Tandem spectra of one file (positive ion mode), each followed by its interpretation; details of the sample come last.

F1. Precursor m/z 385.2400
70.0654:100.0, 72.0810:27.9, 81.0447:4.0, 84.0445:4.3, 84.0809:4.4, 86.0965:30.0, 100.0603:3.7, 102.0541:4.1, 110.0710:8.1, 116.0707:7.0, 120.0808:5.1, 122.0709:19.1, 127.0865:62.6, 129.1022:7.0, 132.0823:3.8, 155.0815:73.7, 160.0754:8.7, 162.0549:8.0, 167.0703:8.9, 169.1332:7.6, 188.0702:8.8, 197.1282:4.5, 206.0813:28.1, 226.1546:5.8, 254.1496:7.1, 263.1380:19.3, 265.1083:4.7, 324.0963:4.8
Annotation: By mass alone: 169.1332 C9H17N2O+, 167.0703 C9H11O3+, 155.0815 C7H11N2O2+, 129.1022 C6H13N2O+, 127.0865 C6H11N2O+, 122.0709 C6H8N3+, 120.0808 C8H10N+, 116.0707 C5H10NO2+, 110.0710 C5H8N3+, 86.0965 C5H12N+, 72.0810 C4H10N+, 70.0654 C4H8N+. Possible markers: 86.0965 (leucine or isoleucine immonium), 70.0654 (proline immonium). No confident formula. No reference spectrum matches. tR 2.5 min.

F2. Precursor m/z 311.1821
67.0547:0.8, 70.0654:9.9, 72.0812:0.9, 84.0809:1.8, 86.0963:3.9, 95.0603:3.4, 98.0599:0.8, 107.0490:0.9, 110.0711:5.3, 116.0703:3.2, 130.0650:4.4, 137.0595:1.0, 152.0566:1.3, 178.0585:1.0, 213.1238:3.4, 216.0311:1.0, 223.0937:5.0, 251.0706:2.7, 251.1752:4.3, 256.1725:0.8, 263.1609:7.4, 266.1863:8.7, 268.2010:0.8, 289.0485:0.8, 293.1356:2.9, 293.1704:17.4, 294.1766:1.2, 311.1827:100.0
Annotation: By mass alone: 116.0703 C5H10NO2+, 110.0711 C5H8N3+, 107.0490 C7H7O+, 95.0603 C5H7N2+, 86.0963 C5H12N+, 84.0809 C5H10N+, 72.0812 C4H10N+, 70.0654 C4H8N+. Possible markers: 110.0711 (histidine immonium), 86.0963 (leucine or isoleucine immonium), 70.0654 (proline immonium). No confident formula. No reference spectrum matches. tR 2.6 min.

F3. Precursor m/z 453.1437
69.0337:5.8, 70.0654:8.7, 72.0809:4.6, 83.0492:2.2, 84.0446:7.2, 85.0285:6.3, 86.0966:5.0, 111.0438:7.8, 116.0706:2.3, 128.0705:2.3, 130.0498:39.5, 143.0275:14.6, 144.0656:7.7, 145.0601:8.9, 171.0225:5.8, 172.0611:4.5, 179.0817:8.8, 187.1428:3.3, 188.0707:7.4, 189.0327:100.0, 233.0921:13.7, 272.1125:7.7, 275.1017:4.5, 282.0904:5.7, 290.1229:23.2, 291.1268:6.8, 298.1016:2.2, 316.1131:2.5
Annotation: C19H25N4O7S+; most likely C19H24N4O7S as [M+H]+. No structure assigned. Estimated probability 0.71. tR 2.7 min.
Peak assignments: 69.0337 C4H5O+; 70.0654 C4H8N+; 72.0809 C4H10N+; 84.0446 C4H6NO+; 85.0285 C4H5O2+; 86.0966 C5H12N+; 111.0438 C6H7O2+; 130.0498 C5H8NO3+; 143.0275 C5H7N2OS+; 144.0656 C6H10NO3+; 145.0601 C5H9N2O3+; 172.0611 C7H10NO4+; 179.0817 C9H11N2O2+; 188.0707 C11H10NO2+; 233.0921 C12H13N2O3+; 272.1125 C12H18NO6+ (C7H7N3OS lost); 282.0904 C12H16N3O3S+ (C7H9NO4 lost); 290.1229 C12H20NO7+ (C7H5N3S lost)
Chance of each structure for C19H24N4O7S [M+H]+: CC(=O)NC(CCC(=O)NC(CSC=Nc1ccccc1)C(=O)NCC(=O)O)C(=O)O (in silico): 0.18; none of these: 0.82

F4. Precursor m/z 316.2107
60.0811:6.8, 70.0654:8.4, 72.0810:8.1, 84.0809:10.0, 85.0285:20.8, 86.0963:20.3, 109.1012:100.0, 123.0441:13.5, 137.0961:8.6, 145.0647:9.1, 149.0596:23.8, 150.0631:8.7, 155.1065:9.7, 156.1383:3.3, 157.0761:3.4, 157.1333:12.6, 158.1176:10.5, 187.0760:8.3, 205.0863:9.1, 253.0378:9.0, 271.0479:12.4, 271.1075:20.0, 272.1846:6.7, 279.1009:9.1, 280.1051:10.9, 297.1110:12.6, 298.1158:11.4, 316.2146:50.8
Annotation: By mass alone: 158.1176 C8H16NO2+, 157.1333 C8H17N2O+, 155.1065 C9H15O2+, 137.0961 C9H13O+, 109.1012 C8H13+, 86.0963 C5H12N+, 85.0285 C4H5O2+, 84.0809 C5H10N+, 72.0810 C4H10N+, 70.0654 C4H8N+, 60.0811 C3H10N+. Possible markers: 86.0963 (leucine or isoleucine immonium), 85.0285 (the acylcarnitine marker). Tentative formulas, best first: C16H30NO5+ 0.11. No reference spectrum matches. tR 2.7 min.

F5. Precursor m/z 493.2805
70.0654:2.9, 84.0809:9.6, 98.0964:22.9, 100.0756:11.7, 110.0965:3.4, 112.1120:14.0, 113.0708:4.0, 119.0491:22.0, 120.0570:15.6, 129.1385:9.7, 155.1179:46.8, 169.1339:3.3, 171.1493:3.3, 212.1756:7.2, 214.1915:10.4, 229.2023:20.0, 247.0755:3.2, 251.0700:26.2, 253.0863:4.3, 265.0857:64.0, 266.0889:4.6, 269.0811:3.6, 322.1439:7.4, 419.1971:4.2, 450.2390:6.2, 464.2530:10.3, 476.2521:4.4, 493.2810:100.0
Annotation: Tentatively O=C1C2c3cc(ccc3OC2c2ccc(O)cc2)C2CC(O)=NCCCN1CCCCNCCCN2 or a related isomer (C28H36N4O4, [M+H]+). Class: 2-arylbenzofuran flavonoids. Estimated probability 0.52. tR 2.7 min.
Peak assignments: 70.0654 C4H8N+; 84.0809 C5H10N+; 98.0964 C6H12N+; 100.0756 C5H10NO+; 110.0965 C7H12N+; 112.1120 C7H14N+; 113.0708 C5H9N2O+; 119.0491 C8H7O+; 120.0570 C8H8O+•; 129.1385 C7H17N2+; 155.1179 C8H15N2O+; 169.1339 C9H17N2O+; 171.1493 C9H19N2O+; 212.1756 C11H22N3O+; 214.1915 C11H24N3O+; 229.2023 C11H25N4O+; 247.0755 C17H11O2+; 251.0700 C16H11O3+; 253.0863 C16H13O3+; 265.0857 C17H13O3+; 322.1439 C20H20NO3+ (C8H17N3O lost); 419.1971 C25H27N2O4+ (C3H10N2 lost); 450.2390 C26H32N3O4+ (C2H5N lost); 464.2530 C27H34N3O4+ (CH3N lost); 493.2810 C28H37N4O4+ (precursor)
Chance of each structure for C28H36N4O4 [M+H]+: O=C1C2c3cc(ccc3OC2c2ccc(O)cc2)C2CC(O)=NCCCN1CCCCNCCCN2: 0.35; O=C1CC2NCCCNCCCCN(CCCN1)C(=O)C=Cc1ccc(O)c(c1)Oc1ccc2cc1: 0.12; O=C1CC2NCCCNCCCCN(CCCN1)C(=O)C1c3c(cccc32)OC1c1ccc(O)cc1: 0.11; O=C1CC2NCCCCNCCCN(CCCN1)C(=O)C1c3cc2ccc3OC1c1ccc(O)cc1: 0.06; none of these: 0.36

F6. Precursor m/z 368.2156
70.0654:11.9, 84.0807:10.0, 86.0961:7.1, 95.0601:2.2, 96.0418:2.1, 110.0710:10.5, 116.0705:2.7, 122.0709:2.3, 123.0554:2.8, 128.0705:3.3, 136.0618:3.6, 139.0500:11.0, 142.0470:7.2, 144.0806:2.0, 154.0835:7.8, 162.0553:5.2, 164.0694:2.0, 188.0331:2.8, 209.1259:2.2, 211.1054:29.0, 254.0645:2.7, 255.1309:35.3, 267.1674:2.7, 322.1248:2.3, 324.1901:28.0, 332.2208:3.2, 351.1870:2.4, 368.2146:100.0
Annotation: Ion formula probably C16H31N3NaO5+. A better scan would help confirm this. Estimated probability 0.71. tR 2.7 min.
Peak assignments: 70.0654 C4H8N+; 84.0807 C5H10N+; 86.0961 C5H12N+; 95.0601 C5H7N2+; 96.0418 C3H7NNaO+; 110.0710 C5H8N3+; 116.0705 C5H10NO2+; 122.0709 C6H8N3+; 123.0554 C6H7N2O+; 128.0705 C6H10NO2+; 139.0500 C6H7N2O2+; 142.0470 C4H9NNaO3+; 144.0806 C10H10N+; 154.0835 C6H13NNaO2+; 162.0553 C9H8NO2+; 209.1259 C9H18N2NaO2+ (C7H13NO3 lost); 211.1054 C8H16N2NaO3+ (C8H15NO2 lost); 255.1309 C10H20N2NaO4+ (C6H11NO lost); 267.1674 C12H24N2NaO3+ (C4H7NO2 lost); 324.1901 C14H27N3NaO4+ (C2H4O lost); 368.2146 C16H31N3NaO5+ (precursor)

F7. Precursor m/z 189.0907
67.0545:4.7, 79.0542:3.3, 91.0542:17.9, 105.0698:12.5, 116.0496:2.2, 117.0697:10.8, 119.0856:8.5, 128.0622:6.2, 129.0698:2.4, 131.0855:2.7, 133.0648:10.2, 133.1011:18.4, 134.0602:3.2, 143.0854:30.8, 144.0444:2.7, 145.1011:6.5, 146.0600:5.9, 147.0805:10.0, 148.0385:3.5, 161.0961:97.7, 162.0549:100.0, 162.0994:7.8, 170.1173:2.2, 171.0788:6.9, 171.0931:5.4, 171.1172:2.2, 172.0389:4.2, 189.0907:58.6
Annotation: Composition C12H13O2+; not identified further. Estimated probability 1.00. tR 2.8 min.
Peak assignments: 67.0545 C5H7+ (C7H6O2 lost); 91.0542 C7H7+ (C5H6O2 lost); 105.0698 C8H9+ (C4H4O2 lost); 117.0697 C9H9+ (C3H4O2 lost); 119.0856 C9H11+ (C3H2O2 lost); 133.0648 C9H9O+ (C3H4O lost); 133.1011 C10H13+ (C2O2 lost); 143.0854 C11H11+ (CH2O2 lost); 145.1011 C11H13+ (CO2 lost); 147.0805 C10H11O+ (C2H2O lost); 161.0961 C11H13O+ (CO lost); 189.0907 C12H13O2+ (precursor)

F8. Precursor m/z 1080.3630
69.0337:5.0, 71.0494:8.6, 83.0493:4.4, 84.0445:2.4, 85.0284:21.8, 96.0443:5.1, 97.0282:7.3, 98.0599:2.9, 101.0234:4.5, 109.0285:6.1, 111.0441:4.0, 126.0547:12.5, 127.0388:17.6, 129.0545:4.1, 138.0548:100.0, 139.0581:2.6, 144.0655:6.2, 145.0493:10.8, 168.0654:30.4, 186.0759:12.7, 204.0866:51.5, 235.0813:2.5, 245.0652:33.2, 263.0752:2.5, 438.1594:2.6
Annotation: By mass alone: 168.0654 C8H10NO3+, 145.0493 C6H9O4+, 144.0655 C6H10NO3+, 138.0548 C7H8NO2+, 127.0388 C6H7O3+, 126.0547 C6H8NO2+, 109.0285 C6H5O2+, 97.0282 C5H5O2+, 96.0443 C5H6NO+, 85.0284 C4H5O2+, 71.0494 C4H7O+, 69.0337 C4H5O+. No confident formula. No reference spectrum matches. tR 2.8 min.

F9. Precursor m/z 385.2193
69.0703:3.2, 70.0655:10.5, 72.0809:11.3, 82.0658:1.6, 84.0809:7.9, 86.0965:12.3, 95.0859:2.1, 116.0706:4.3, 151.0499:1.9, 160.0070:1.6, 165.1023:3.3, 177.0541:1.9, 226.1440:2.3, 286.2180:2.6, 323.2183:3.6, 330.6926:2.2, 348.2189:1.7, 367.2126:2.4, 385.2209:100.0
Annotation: Tentative formulas, best first: C16H29N6O5+ 0.65. Top candidate: [M+H]+ of C16H28N6O5. Assuming C16H29N6O5+: assigned ions: 323.2183 C15H27N6O2+, 226.1440 C12H20NO3+, 177.0541 C10H9O3+, 165.1023 C9H13N2O+, 151.0499 C7H7N2O2+, 116.0706 C5H10NO2+, 95.0859 C7H11+, 86.0965 C5H12N+, 84.0809 C5H10N+, 82.0658 C5H8N+, 72.0809 C4H10N+, 70.0655 C4H8N+, 69.0703 C5H9+. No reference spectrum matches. tR 2.8 min.

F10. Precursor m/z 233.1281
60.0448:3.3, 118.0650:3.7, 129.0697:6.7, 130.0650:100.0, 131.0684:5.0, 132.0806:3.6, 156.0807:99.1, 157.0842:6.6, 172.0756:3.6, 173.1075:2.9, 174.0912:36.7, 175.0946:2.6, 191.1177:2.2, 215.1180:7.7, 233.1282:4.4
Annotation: Tentatively N-acetyl-l-tryptophanol, CC(=O)NC(CO)Cc1c[nH]c2ccccc12 (C13H16N2O2, [M+H]+). Class: Indoles and derivatives. Estimated probability 0.62. tR 2.8 min.
Peak assignments: 129.0697 C10H9+ (C3H8N2O2 lost); 130.0650 C9H8N+ (C4H9NO2 lost); 156.0807 C11H10N+ (C2H7NO2 lost); 174.0912 C11H12NO+ (C2H5NO lost); 215.1180 C13H15N2O+ (H2O lost); 233.1282 C13H17N2O2+ (precursor)
Chance of each structure for C13H16N2O2 [M+H]+: N-acetyl-l-tryptophanol, CC(=O)NC(CO)Cc1c[nH]c2ccccc12: 0.62; none of these: 0.38

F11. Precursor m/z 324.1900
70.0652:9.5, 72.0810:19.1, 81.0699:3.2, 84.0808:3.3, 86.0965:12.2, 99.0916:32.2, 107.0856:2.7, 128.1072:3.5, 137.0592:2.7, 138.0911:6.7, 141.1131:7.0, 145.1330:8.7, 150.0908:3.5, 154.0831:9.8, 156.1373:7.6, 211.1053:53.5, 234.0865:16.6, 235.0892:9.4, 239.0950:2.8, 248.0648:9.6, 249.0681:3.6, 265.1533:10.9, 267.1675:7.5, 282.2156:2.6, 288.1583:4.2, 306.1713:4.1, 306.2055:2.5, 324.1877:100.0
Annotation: C14H27N3NaO4+; most likely C14H27N3O4 as [M+Na]+. No structure assigned. Another ion of the same compound would help confirm this. Estimated probability 0.84. tR 2.8 min.
Peak assignments: 70.0652 C4H8N+; 72.0810 C4H10N+; 81.0699 C6H9+; 84.0808 C5H10N+; 86.0965 C5H12N+; 99.0916 C5H11N2+; 107.0856 C8H11+; 128.1072 C7H14NO+ (C7H13N2NaO3 lost); 137.0592 C8H9O2+ (C6H18N3NaO2 lost); 138.0911 C8H12NO+ (C6H15N2NaO3 lost); 145.1330 C7H17N2O+ (C7H10NNaO3 lost); 150.0908 C9H12NO+ (C5H15N2NaO3 lost); 156.1373 C9H18NO+ (C5H9N2NaO3 lost); 211.1053 C8H16N2NaO3+ (C6H11NO lost); 267.1675 C12H24N2NaO3+ (C2H3NO lost); 324.1877 C14H27N3NaO4+ (precursor)

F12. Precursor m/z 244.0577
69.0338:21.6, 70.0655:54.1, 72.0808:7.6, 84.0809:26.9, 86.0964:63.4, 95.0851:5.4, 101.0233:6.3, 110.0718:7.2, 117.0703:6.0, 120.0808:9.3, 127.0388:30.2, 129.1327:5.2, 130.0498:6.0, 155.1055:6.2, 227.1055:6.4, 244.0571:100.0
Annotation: Tentative formulas, best first: C6H15NO7P+ 0.58; C8H15KNO5+ 0.21. Assuming C6H15NO7P+: main product ions: 130.0498 C5H8NO3+, 127.0388 C6H7O3+, 101.0233 C4H5O3+, 86.0964 C5H12N+, 84.0809 C5H10N+, 72.0808 C4H10N+, 70.0655 C4H8N+, 69.0338 C4H5O+. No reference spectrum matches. tR 2.8 min.

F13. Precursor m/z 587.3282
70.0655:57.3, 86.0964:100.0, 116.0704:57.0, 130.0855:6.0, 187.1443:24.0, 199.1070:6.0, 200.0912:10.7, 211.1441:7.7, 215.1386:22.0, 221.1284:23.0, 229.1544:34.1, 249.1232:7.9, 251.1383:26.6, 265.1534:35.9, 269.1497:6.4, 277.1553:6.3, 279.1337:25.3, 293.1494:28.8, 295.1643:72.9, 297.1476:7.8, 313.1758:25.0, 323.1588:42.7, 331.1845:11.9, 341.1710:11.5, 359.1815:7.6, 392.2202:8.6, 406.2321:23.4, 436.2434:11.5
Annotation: Ion formula probably C27H47N4O10+. Class: Carboxylic acids and derivatives. Estimated probability 0.65. tR 2.8 min.
Peak assignments: 70.0655 C4H8N+; 86.0964 C5H12N+; 116.0704 C5H10NO2+; 130.0855 C6H12NO2+; 187.1443 C9H19N2O2+; 199.1070 C9H15N2O3+; 200.0912 C9H14NO4+; 211.1441 C11H19N2O2+; 215.1386 C10H19N2O3+; 221.1284 C12H17N2O2+; 229.1544 C11H21N2O3+; 249.1232 C13H17N2O3+; 251.1383 C13H19N2O3+; 269.1497 C13H21N2O4+; 277.1553 C15H21N2O3+; 279.1337 C14H19N2O4+; 293.1494 C15H21N2O4+; 295.1643 C15H23N2O4+; 297.1476 C19H21O3+; 313.1758 C15H25N2O5+; 341.1710 C16H25N2O6+; 359.1815 C16H27N2O7+; 406.2321 C21H32N3O5+ (C6H15NO5 lost); 436.2434 C22H34N3O6+ (C5H13NO4 lost)

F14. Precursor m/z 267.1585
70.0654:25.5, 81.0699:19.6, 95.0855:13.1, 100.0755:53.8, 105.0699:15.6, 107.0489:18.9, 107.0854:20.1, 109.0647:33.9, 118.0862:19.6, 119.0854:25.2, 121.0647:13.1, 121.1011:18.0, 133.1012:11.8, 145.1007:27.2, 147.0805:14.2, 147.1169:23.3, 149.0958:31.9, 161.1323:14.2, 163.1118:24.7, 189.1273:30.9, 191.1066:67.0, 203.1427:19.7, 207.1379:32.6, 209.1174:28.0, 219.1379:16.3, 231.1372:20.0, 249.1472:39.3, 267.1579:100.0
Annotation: Precursor loses H2O to 249.1472, 2 H2O to 231.1372, C2H4O2 to 207.1379, CH2O2 + H2O to 203.1427. By mass alone: 163.1118 C11H15O+, 161.1323 C12H17+, 149.0958 C10H13O+, 147.1169 C11H15+, 145.1007 C11H13+, 133.1012 C10H13+, 121.1011 C9H13+, 121.0647 C8H9O+, 119.0854 C9H11+, 118.0862 C5H12NO2+, 109.0647 C7H9O+, 107.0854 C8H11+, 107.0489 C7H7O+, 105.0699 C8H9+, 100.0755 C5H10NO+, 95.0855 C7H11+, 81.0699 C6H9+, 70.0654 C4H8N+. Possible markers: 70.0654 (proline immonium). No confident formula. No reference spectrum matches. tR 2.8 min.

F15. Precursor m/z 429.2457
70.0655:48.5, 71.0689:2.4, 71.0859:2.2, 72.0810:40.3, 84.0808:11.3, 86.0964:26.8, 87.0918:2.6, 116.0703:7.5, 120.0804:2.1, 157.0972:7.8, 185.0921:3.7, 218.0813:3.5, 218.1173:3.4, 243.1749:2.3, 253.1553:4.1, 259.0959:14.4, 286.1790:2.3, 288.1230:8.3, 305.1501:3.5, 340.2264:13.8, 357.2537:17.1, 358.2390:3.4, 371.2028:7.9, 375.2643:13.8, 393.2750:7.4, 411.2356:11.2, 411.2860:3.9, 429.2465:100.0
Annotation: Precursor loses H2O to 411.2356. By mass alone: 157.0972 C7H13N2O2+, 116.0703 C5H10NO2+, 87.0918 C4H11N2+, 86.0964 C5H12N+, 84.0808 C5H10N+, 72.0810 C4H10N+, 70.0655 C4H8N+. Possible markers: 86.0964 (leucine or isoleucine immonium), 84.0808 (lysine or pipecolate immonium), 70.0655 (proline immonium). Tentative formulas, best first: C18H33N6O6+ 0.12. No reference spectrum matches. tR 2.8 min.

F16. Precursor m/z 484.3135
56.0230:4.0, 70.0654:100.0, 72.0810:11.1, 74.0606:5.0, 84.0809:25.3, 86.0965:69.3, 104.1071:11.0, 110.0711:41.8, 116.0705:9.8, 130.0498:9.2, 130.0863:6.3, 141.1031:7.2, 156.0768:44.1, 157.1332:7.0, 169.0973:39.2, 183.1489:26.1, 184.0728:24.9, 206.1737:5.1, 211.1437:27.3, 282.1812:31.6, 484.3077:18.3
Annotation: C23H42N5O6+; most likely C23H41N5O6 as [M+H]+. No structure assigned. Class: Polypeptides. Estimated probability 0.88. tR 2.8 min.
Peak assignments: 70.0654 C4H8N+; 72.0810 C4H10N+; 74.0606 C3H8NO+; 84.0809 C5H10N+; 86.0965 C5H12N+; 104.1071 C5H14NO+; 110.0711 C5H8N3+; 116.0705 C5H10NO2+; 130.0498 C5H8NO3+; 130.0863 C6H12NO2+; 141.1031 C7H13N2O+; 156.0768 C6H10N3O2+; 157.1332 C8H17N2O+; 169.0973 C8H13N2O2+; 183.1489 C10H19N2O+; 184.0728 C9H12O4+•; 211.1437 C11H19N2O2+; 282.1812 C14H24N3O3+; 484.3077 C23H42N5O6+ (precursor)
Chance of each structure for C23H41N5O6 [M+H]+: CCC(C)C(NC(=O)C(C)NC(=O)C1CCCN1)C(=O)NC(C(=O)NC(C)C(=O)O)C(C)CC (in silico): 0.12; CC(C)CC(N)C(=O)N1CCCC1C(=O)NC(C)C(=O)NC(CC(C)C)C(=O)NC(C)C(=O)O (in silico): 0.03; none of these: 0.85

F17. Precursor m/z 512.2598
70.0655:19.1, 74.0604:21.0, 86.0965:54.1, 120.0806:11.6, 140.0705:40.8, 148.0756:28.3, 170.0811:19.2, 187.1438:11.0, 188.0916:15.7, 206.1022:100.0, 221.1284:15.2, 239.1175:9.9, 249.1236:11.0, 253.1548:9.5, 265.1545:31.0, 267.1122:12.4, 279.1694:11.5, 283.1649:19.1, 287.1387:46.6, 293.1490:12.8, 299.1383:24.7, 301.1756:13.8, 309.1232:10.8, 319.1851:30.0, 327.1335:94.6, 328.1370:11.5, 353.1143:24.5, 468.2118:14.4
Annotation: By mass alone: 170.0811 C8H12NO3+, 140.0705 C7H10NO2+, 120.0806 C8H10N+, 86.0965 C5H12N+, 74.0604 C3H8NO+, 70.0655 C4H8N+. Possible markers: 86.0965 (leucine or isoleucine immonium), 70.0655 (proline immonium). No confident formula. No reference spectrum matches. tR 2.9 min.

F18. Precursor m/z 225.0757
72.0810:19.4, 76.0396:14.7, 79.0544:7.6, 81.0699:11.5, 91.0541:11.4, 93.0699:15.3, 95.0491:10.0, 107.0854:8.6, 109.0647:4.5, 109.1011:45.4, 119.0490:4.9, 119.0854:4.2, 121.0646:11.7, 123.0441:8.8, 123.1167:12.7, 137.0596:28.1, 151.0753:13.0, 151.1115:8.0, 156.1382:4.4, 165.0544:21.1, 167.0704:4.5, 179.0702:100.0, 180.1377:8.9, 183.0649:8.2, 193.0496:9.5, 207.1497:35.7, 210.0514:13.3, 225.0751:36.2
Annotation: C11H13O5+; most likely C11H12O5 as [M+H]+. No structure assigned. Estimated probability 0.75. tR 2.9 min.
Peak assignments: 79.0544 C6H7+ (C5H6O5 lost); 81.0699 C6H9+ (C5H4O5 lost); 91.0541 C7H7+ (C4H6O5 lost); 93.0699 C7H9+ (C4H4O5 lost); 95.0491 C6H7O+ (C5H6O4 lost); 107.0854 C8H11+ (C3H2O5 lost); 109.0647 C7H9O+ (C4H4O4 lost); 109.1011 C8H13+ (C3O5 lost); 119.0490 C8H7O+ (C3H6O4 lost); 119.0854 C9H11+ (C2H2O5 lost); 121.0646 C8H9O+ (C3H4O4 lost); 123.0441 C7H7O2+ (C4H6O3 lost); 137.0596 C8H9O2+ (C3H4O3 lost); 151.0753 C9H11O2+ (C2H2O3 lost); 165.0544 C9H9O3+ (C2H4O2 lost); 167.0704 C9H11O3+ (C2H2O2 lost); 179.0702 C10H11O3+ (CH2O2 lost); 183.0649 C9H11O4+ (C2H2O lost); 193.0496 C10H9O4+ (CH4O lost); 210.0514 C10H10O5+•; 225.0751 C11H13O5+ (precursor)

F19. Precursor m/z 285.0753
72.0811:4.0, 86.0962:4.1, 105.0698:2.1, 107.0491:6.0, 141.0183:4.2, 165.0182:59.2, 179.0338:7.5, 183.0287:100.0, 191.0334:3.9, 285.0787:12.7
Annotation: C16H13O5+; most likely C16H12O5 as [M+H]+. No structure assigned. Estimated probability 0.71. tR 2.9 min.
Peak assignments: 107.0491 C7H7O+ (C9H6O4 lost); 141.0183 C6H5O4+ (C10H8O lost); 165.0182 C8H5O4+ (C8H8O lost); 179.0338 C9H7O4+ (C7H6O lost); 183.0287 C8H7O5+ (C8H6 lost); 285.0787 C16H13O5+ (precursor)

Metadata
Source: Homo sapiens
Mass spectrometer: Q Exactive
Preparation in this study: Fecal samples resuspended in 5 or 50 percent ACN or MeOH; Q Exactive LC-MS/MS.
This injection: extract: 5% methanol; material: feces
Title: Fecal characterization test dataset
Tags: feces
